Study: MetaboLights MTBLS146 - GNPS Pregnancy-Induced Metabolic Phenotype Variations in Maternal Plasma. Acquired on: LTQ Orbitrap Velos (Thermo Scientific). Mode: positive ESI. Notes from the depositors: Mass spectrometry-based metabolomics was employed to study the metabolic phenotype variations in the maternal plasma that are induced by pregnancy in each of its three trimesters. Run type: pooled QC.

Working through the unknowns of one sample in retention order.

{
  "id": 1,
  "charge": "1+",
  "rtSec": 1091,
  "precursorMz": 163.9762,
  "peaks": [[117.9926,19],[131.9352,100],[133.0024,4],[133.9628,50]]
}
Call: Likely inorganic or metal-containing ion. This scan alone may not settle the call. Estimated probability 0.68.

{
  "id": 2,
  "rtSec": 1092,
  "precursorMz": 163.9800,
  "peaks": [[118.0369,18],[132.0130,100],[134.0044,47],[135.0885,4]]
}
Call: Likely inorganic or metal-containing ion. This scan alone may not settle the call. Estimated probability 0.78.

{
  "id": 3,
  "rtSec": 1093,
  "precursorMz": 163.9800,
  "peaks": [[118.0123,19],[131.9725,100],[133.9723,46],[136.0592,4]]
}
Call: Likely inorganic or metal-containing ion. This scan alone may not settle the call. Estimated probability 0.78.

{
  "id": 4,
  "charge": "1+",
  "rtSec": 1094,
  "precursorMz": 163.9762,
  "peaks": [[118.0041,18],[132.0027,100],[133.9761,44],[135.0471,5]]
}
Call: Likely inorganic or metal-containing ion. This scan alone may not settle the call. Estimated probability 0.74.

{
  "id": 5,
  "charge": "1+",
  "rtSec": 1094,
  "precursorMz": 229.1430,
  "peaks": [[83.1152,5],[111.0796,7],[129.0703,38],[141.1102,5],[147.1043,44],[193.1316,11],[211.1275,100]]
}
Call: Ion formula probably C12H21O4+. This scan alone may not settle the call. Much of the strong signal is not assigned to this ion.

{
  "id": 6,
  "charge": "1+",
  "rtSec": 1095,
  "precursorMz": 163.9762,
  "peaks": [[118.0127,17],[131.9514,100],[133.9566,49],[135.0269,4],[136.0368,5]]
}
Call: Likely inorganic or metal-containing ion. This scan alone may not settle the call. Estimated probability 0.71.

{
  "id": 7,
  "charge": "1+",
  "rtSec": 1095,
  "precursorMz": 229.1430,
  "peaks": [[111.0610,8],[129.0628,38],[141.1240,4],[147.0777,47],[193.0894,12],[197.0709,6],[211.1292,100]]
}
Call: Ion formula probably C12H21O4+. This scan alone may not settle the call.

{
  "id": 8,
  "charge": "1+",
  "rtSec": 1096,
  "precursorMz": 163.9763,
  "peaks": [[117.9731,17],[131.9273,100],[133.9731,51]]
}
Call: Likely inorganic or metal-containing ion. This scan alone may not settle the call. Estimated probability 0.78.
